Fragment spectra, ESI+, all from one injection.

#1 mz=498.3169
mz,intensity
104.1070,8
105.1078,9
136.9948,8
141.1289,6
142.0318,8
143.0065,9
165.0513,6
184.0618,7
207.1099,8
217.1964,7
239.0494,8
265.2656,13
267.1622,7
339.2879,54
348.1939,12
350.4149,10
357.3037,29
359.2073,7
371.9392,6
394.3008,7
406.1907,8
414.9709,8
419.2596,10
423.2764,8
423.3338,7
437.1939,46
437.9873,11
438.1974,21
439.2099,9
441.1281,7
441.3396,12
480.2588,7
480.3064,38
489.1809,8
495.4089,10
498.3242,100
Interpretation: Mass differences fit H2O to 480.3064. Fragments with one fitting formula: 104.1070 C5H14NO+. Commonly read as 104.1070 (choline), though other structures fit. RT = 7.2 min

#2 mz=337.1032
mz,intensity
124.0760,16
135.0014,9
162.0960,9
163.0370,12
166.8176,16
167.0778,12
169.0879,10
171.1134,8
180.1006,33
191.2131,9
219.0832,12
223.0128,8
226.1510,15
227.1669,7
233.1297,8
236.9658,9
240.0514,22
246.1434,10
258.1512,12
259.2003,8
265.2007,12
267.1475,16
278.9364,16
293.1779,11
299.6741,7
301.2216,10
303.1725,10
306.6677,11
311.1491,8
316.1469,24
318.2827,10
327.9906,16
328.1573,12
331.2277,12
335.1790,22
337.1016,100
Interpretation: Fragments with one fitting formula: 171.1134 C8H15N2O2+, 124.0760 C7H10NO+. RT = 6.6 min

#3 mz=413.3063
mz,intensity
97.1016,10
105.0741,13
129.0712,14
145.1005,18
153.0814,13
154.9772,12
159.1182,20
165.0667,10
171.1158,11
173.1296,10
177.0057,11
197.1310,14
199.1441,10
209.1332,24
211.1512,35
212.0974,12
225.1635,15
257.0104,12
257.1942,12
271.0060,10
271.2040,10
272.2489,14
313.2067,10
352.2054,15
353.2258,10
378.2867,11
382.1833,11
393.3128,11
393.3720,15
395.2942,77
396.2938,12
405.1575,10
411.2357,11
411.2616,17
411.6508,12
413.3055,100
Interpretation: Best ion formula, uncertain: C27H41O3+. RT = 6.9 min

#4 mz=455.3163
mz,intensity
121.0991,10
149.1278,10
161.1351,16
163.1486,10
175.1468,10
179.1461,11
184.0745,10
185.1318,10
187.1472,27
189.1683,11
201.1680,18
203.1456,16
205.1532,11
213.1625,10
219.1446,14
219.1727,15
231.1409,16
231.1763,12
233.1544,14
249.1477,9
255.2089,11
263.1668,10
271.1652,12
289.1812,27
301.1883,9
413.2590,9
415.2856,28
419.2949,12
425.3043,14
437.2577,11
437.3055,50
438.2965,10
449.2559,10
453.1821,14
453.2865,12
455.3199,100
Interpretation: Mass differences fit H2O to 437.3055, 2 H2O to 419.2949. Fragments with one fitting formula: 163.1486 C12H19+. RT = 7.0 min

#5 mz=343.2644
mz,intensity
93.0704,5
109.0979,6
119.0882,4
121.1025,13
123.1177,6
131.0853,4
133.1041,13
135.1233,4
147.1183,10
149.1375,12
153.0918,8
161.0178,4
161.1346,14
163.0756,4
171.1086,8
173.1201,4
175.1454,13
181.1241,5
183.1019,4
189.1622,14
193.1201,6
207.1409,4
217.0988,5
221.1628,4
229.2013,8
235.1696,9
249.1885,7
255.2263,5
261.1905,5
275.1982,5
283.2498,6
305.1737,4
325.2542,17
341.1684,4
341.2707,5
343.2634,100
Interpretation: The ion is C23H35O2+. A better scan would help confirm this. RT = 7.0 min

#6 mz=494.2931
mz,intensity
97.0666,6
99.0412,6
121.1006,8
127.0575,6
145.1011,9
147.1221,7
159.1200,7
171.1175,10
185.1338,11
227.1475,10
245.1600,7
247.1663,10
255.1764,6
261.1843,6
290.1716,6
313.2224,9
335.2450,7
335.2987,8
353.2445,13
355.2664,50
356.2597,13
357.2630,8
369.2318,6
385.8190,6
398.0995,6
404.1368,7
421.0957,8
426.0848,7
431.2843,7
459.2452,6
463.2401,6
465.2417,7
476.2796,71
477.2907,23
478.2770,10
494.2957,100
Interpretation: Fragments with one fitting formula: 171.1175 C13H15+, 145.1011 C11H13+. RT = 6.6 min

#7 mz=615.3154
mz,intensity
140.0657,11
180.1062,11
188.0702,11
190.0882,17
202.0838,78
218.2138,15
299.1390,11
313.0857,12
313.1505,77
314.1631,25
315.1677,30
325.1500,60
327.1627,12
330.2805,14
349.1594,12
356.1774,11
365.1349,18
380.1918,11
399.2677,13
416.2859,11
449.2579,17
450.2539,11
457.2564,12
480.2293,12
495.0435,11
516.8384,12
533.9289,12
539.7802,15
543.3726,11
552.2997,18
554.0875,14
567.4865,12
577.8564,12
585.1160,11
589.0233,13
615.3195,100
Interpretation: Best ion formula, uncertain: C33H44N4NaO6+. Another ion of the same compound would help confirm this. RT = 6.7 min.
Peak formulas, by exact mass: 615.3195 C33H44N4NaO6+ precursor; 480.2293 C30H30N3O3+; 457.2564 C25H38NaO6+; 449.2579 C29H34N2NaO+; 399.2677 C27H36NaO+; 380.1918 C17H29N2NaO6+•; 365.1349 C18H20N3NaO4+•; 356.1774 C23H22N3O+; 330.2805 C22H36NO+; 327.1627 C23H21NO+•; 325.1500 C12H22N4NaO5+; 314.1631 C19H21N3Na+; 299.1390 C17H19N2O3+; 202.0838 C10H13NNaO2+

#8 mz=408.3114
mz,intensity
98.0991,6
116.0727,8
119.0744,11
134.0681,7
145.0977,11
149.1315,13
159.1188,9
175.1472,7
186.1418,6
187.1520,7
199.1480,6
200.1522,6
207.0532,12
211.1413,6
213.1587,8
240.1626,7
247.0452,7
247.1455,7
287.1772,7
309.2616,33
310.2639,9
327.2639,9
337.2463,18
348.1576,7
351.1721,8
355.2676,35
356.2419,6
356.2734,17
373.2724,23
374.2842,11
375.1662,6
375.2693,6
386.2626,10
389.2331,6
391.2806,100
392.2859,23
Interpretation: The ion is C24H42NO4+. RT = 7.1 min

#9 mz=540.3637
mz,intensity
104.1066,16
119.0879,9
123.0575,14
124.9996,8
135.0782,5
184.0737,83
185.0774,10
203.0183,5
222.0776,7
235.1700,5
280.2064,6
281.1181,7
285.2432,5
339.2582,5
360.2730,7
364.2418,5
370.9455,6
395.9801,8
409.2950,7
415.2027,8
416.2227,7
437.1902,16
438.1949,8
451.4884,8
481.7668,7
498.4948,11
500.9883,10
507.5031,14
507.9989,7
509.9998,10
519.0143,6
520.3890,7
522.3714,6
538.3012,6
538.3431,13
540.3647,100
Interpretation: Unassigned. RT = 7.3 min

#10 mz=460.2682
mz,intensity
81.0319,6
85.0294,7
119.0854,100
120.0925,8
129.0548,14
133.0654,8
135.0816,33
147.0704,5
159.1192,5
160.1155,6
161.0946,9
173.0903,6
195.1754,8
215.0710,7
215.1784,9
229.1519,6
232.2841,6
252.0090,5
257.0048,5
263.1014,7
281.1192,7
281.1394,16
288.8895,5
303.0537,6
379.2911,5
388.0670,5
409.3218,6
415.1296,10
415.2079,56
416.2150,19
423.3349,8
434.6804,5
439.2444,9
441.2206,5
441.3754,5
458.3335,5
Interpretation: Fragments with one fitting formula: 129.0548 C6H9O3+, 119.0854 C9H11+. RT = 7.2 min

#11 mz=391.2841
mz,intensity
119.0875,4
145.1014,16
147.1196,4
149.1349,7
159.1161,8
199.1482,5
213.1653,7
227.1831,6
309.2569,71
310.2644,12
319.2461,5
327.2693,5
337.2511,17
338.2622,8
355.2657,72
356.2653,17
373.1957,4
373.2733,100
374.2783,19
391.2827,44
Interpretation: The ion is C24H39O4+. A better scan would help confirm this. RT = 7.1 min

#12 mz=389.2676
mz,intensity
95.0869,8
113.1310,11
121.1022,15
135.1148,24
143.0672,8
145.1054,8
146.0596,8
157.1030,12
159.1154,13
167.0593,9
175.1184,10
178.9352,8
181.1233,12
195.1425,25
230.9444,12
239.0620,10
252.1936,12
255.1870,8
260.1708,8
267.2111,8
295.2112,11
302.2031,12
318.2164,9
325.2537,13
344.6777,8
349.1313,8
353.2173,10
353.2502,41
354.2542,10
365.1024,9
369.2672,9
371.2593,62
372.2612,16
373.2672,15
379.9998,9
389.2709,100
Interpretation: The ion is C24H37O4+. A better scan would help confirm this. RT = 6.4 min

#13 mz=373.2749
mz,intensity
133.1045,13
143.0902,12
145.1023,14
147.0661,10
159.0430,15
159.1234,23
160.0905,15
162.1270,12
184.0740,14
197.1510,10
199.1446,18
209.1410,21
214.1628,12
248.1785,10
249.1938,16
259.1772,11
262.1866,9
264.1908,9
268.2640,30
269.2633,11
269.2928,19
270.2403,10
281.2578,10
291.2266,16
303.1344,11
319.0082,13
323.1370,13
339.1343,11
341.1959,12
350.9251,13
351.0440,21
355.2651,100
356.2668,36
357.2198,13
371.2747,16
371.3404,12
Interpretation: Mass differences fit H2O to 355.2651. RT = 7.3 min

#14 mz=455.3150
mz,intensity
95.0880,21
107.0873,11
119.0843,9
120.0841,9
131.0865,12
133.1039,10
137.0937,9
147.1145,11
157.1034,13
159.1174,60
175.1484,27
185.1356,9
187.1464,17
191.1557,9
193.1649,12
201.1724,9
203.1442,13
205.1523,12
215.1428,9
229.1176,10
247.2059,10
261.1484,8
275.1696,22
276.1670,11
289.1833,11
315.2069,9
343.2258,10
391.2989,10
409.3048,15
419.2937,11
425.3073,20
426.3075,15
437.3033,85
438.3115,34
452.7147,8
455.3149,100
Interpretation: Best ion formula, uncertain: C29H43O4+. A better scan would help confirm this. RT = 6.5 min

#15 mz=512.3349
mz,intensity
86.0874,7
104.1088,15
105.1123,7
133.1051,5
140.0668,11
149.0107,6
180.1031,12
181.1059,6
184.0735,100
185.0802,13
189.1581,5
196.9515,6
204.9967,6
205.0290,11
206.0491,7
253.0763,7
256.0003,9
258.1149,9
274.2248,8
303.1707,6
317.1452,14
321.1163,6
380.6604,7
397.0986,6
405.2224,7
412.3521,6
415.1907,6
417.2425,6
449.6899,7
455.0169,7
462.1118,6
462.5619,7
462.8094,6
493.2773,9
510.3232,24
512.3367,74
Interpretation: Best ion formula, uncertain: C24H51NO8P+. Class: Glycerophospholipids. RT = 6.8 min.
Peak formulas, by exact mass: 512.3367 C24H51NO8P+ precursor; 417.2425 C21H38O6P+ (loss of C3H13NO2); 184.0735 C5H15NO4P+; 180.1031 C10H14NO2+

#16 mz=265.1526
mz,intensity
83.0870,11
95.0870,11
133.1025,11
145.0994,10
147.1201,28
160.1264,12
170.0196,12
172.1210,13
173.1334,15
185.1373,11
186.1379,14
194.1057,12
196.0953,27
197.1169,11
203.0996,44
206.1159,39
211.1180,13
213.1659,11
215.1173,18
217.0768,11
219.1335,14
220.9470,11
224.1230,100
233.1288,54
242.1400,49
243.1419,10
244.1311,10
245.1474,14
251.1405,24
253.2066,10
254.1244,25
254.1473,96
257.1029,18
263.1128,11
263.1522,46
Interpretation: Mass differences fit HF to 245.1474. RT = 6.5 min

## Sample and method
Species: Mus musculus
Acquired on: Bruker impact HD (Q-TOF)
Preparation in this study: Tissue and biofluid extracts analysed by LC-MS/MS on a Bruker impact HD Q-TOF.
Treatment: saline (vehicle control)
Material: colon
Time: embryonic day 17.5
Dataset: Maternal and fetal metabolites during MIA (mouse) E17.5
Tags: Microbiome, pregnancy, fetomaternal
Repository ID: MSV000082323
